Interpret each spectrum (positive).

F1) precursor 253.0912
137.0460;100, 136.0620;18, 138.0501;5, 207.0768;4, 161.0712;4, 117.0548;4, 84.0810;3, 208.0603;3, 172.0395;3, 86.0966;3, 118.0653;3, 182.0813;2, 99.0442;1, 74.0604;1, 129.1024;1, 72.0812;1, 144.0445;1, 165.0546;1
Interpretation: Likely formula C10H12N4O4 ([M+H]+, ion C10H13N4O4+). Estimated probability 0.75. tR 0.4 min.
Structure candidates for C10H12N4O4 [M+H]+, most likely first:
Deoxyinosine, O=c1[nH]cnc2c1ncn2C1CC(O)C(CO)O1: 0.20
O=c1[nH]cnc2c1ncn2C1OC(CO)CC1O: 0.03
something else: 0.77
Peak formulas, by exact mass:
137.0460: C5H5N4O+
161.0712: C9H9N2O+ (CH4N2O3 lost)

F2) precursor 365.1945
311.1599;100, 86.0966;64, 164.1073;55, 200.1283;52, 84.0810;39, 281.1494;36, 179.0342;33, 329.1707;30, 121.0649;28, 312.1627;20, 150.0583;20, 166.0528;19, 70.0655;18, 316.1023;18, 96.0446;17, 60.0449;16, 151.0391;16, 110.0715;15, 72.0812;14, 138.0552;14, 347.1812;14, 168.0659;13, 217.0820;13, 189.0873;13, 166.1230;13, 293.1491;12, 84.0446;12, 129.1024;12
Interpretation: Likely formula C15H28N2O8 ([M+H]+, ion C15H29N2O8+). Estimated probability 0.73. tR 0.5 min.
Peak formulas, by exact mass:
60.0449: C2H6NO+
70.0655: C4H8N+
72.0812: C4H10N+
84.0446: C4H6NO+
84.0810: C5H10N+
86.0966: C5H12N+
96.0446: C5H6NO+
121.0649: C8H9O+
138.0552: C7H8NO2+
151.0391: C8H7O3+
164.1073: C10H14NO+
166.0528: C11H6N2+•
166.1230: C10H16NO+
168.0659: C8H10NO3+
179.0342: C9H7O4+
189.0873: C7H13N2O4+
200.1283: C10H18NO3+
217.0820: C8H13N2O5+
281.1494: C14H21N2O4+ (CH8O4 lost)
293.1491: C15H21N2O4+ (H8O4 lost)
311.1599: C15H23N2O5+ (3 H2O lost)
329.1707: C15H25N2O6+ (2 H2O lost)
347.1812: C15H27N2O7+ (H2O lost)

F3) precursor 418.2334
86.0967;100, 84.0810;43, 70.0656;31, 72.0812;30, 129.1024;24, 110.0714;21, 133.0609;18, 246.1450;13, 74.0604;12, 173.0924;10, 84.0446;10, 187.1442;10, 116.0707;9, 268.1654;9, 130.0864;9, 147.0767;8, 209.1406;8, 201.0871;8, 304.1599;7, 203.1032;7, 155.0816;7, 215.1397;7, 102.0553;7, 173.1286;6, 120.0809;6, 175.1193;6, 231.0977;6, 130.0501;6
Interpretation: Low-mass fragments fit 130.0501 C5H8NO3+, 116.0707 C5H10NO2+, 102.0553 C4H8NO2+, 86.0967 C5H12N+, 84.0810 C5H10N+, 84.0446 C4H6NO+, 74.0604 C3H8NO+, 72.0812 C4H10N+, 70.0656 C4H8N+. Candidate ion formulas, none certain: C22H32N3O5+, score 0.24. tR 0.5 min.

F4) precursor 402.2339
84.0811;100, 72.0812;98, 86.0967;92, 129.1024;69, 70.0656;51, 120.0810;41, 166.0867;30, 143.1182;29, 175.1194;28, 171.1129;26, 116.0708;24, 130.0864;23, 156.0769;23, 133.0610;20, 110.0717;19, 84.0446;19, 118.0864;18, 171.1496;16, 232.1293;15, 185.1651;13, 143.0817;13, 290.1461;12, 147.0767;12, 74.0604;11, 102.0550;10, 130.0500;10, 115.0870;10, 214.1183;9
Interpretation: Tentative composition C17H32N5O6+. Another ion of the same compound would help confirm this. Estimated probability 0.84. tR 0.5 min.
Peak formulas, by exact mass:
70.0656: C4H8N+
72.0812: C4H10N+
74.0604: C3H8NO+
84.0446: C4H6NO+
84.0811: C5H10N+
86.0967: C5H12N+
102.0550: C4H8NO2+
110.0717: C5H8N3+
115.0870: C5H11N2O+
116.0708: C5H10NO2+
118.0864: C5H12NO2+
130.0500: C5H8NO3+
133.0610: C4H9N2O3+
143.0817: C6H11N2O2+
143.1182: C7H15N2O+
147.0767: C5H11N2O3+
156.0769: C6H10N3O2+
166.0867: C9H12NO2+
171.1129: C8H15N2O2+
171.1496: C9H19N2O+
175.1194: C6H15N4O2+
185.1651: C10H21N2O+
214.1183: C9H16N3O3+
232.1293: C9H18N3O4+
290.1461: C10H20N5O5+

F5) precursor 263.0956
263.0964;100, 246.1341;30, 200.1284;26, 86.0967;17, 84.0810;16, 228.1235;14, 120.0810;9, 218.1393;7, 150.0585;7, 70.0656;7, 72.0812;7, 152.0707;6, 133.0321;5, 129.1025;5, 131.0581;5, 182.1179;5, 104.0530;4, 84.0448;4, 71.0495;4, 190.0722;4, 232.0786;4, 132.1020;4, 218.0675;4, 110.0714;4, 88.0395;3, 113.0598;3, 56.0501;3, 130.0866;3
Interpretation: Tentative composition C12H15N4OS+. The call may need more than this one scan. tR 0.6 min.

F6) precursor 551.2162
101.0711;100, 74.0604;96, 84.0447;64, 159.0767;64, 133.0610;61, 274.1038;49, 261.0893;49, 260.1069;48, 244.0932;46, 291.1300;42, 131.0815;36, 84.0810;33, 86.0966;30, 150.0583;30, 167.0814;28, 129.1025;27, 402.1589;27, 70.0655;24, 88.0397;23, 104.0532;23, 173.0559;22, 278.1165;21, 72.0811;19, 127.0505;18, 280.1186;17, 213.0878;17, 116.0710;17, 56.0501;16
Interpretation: Low-mass fragments fit 131.0815 C5H11N2O2+, 116.0710 C5H10NO2+, 101.0711 C4H9N2O+, 88.0397 C3H6NO2+, 86.0966 C5H12N+, 84.0810 C5H10N+, 84.0447 C4H6NO+, 74.0604 C3H8NO+, 72.0811 C4H10N+, 70.0655 C4H8N+, 56.0501 C3H6N+. tR 0.6 min.

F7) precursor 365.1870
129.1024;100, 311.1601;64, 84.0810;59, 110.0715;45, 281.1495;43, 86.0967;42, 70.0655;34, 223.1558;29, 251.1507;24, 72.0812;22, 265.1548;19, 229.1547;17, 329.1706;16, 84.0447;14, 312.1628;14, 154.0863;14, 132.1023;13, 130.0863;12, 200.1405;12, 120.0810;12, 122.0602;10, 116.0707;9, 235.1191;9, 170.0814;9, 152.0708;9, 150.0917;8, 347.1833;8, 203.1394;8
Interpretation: Low-mass fragments fit 116.0707 C5H10NO2+, 86.0967 C5H12N+, 84.0810 C5H10N+, 84.0447 C4H6NO+, 72.0812 C4H10N+, 70.0655 C4H8N+. tR 0.6 min.

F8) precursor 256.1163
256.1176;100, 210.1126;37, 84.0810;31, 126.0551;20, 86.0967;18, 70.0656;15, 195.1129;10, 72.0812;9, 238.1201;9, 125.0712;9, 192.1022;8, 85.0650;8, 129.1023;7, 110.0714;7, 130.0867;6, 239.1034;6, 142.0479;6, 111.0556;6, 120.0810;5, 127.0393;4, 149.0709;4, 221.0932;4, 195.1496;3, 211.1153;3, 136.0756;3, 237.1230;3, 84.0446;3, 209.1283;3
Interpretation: Tentative composition C12H18NO5+. Estimated probability 0.70. tR 0.6 min.
Peak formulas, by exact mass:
70.0656: C4H8N+
72.0812: C4H10N+
84.0446: C4H6NO+
84.0810: C5H10N+
85.0650: C5H9O+
86.0967: C5H12N+
126.0551: C6H8NO2+
127.0393: C6H7O3+
136.0756: C8H10NO+
192.1022: C11H14NO2+ (CH2O2 + H2O lost)
210.1126: C11H16NO3+ (CH2O2 lost)
256.1176: C12H18NO5+ (precursor)

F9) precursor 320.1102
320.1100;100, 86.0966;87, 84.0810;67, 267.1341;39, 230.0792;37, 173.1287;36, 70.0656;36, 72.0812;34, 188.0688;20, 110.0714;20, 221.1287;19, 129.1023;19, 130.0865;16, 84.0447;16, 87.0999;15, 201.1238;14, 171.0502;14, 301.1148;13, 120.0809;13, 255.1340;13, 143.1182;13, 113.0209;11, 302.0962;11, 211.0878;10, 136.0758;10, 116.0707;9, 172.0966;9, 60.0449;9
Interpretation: Likely formula C14H19NO6 ([M+Na]+, ion C14H19NNaO6+). Estimated probability 0.72. tR 0.6 min.
Peak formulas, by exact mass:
60.0449: C2H6NO+
70.0656: C4H8N+
72.0812: C4H10N+
84.0447: C4H6NO+
84.0810: C5H10N+
86.0966: C5H12N+
113.0209: C3H6NaO3+
116.0707: C5H10NO2+
136.0758: C8H10NO+
172.0966: C8H14NO3+
188.0688: C9H11NNaO2+
230.0792: C11H13NNaO3+ (C3H6O3 lost)
320.1100: C14H19NNaO6+ (precursor)

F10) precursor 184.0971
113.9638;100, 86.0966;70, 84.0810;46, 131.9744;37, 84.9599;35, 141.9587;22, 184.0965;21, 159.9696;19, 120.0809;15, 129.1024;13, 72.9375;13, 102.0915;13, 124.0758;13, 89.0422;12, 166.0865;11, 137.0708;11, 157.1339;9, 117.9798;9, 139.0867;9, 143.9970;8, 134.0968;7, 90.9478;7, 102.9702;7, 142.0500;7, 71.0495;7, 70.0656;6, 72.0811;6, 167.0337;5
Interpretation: Tentative composition C9H14NO3+. Some main peaks are unassigned, so the spectrum may be mixed. tR 0.6 min.

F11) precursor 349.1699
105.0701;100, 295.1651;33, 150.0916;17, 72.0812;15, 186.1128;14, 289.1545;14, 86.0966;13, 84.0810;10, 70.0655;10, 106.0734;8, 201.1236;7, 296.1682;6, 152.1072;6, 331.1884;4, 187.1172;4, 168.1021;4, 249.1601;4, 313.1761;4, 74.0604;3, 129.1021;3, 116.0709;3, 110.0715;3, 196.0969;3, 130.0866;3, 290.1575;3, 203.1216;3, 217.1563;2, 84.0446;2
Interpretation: Low-mass fragments fit 105.0701 C8H9+, 86.0966 C5H12N+, 84.0810 C5H10N+, 72.0812 C4H10N+, 70.0655 C4H8N+. tR 0.7 min.

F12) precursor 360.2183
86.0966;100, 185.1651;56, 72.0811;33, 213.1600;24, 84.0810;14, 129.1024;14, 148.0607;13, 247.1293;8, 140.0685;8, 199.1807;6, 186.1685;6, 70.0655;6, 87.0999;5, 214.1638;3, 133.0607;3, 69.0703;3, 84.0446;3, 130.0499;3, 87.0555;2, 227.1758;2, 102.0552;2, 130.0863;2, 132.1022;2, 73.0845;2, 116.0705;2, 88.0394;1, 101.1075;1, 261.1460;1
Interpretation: Low-mass fragments fit 86.0966 C5H12N+, 84.0810 C5H10N+, 72.0811 C4H10N+, 70.0655 C4H8N+. tR 0.7 min.

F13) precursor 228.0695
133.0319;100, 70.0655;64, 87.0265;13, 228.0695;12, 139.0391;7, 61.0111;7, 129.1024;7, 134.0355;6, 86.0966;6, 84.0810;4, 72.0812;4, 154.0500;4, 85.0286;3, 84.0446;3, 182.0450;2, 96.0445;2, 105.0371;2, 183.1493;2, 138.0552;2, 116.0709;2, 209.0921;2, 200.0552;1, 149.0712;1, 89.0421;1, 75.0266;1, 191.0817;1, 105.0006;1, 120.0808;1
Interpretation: Tentative composition C10H14NO3S+. Estimated probability 0.70. tR 0.7 min.
Structure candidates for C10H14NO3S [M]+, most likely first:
CSCCC(C(=O)O)[n+]1cccc(O)c1 (in silico): 0.17
something else: 0.83
Peak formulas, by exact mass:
61.0111: C2H5S+
70.0655: C4H8N+
84.0810: C5H10N+
87.0265: C4H7S+
133.0319: C5H9O2S+ (C5H5NO lost)
139.0391: C7H7O3+ (C3H7NS lost)
228.0695: C10H14NO3S+ (precursor)

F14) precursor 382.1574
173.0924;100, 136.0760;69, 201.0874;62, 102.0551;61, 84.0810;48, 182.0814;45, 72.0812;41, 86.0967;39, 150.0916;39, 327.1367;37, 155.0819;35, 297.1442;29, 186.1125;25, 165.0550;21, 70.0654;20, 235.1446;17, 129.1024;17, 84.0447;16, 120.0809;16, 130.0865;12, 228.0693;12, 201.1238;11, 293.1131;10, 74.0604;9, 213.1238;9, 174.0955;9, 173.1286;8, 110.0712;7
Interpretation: Low-mass fragments fit 102.0551 C4H8NO2+, 86.0967 C5H12N+, 84.0810 C5H10N+, 84.0447 C4H6NO+, 74.0604 C3H8NO+, 72.0812 C4H10N+, 70.0654 C4H8N+. tR 0.7 min.

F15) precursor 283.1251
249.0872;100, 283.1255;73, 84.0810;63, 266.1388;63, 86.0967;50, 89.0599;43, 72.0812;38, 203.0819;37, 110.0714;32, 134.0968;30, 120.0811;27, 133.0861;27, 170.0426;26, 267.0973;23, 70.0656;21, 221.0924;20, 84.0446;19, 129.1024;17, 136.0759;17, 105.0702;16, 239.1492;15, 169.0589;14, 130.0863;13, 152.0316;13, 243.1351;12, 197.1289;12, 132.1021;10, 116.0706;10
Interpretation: Likely formula C11H20N2O5 ([M+Na]+, ion C11H20N2NaO5+). Estimated probability 0.88. tR 0.7 min.
Peak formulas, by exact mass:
70.0656: C4H8N+
72.0812: C4H10N+
84.0446: C4H6NO+
84.0810: C5H10N+
86.0967: C5H12N+
89.0599: C4H9O2+
105.0702: C8H9+
116.0706: C5H10NO2+
132.1021: C6H14NO2+
133.0861: C6H13O3+
134.0968: C9H12N+
136.0759: C8H10NO+
152.0316: C5H7NNaO3+
169.0589: C5H10N2NaO3+
170.0426: C5H9NNaO4+
197.1289: C10H17N2O2+ (CH3NaO3 lost)
243.1351: C11H19N2O4+ (HNaO lost)
267.0973: C10H16N2NaO5+ (CH4 lost)
283.1255: C11H20N2NaO5+ (precursor)

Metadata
Organism or sample type: Mus musculus
Instrument: QExactive
Study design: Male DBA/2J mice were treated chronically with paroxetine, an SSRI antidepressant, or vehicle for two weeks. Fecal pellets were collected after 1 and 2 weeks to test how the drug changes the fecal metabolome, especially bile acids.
Time: 2 weeks
Strain: DBA/2J
Material: feces
Title: Mouse Paroxetine administration
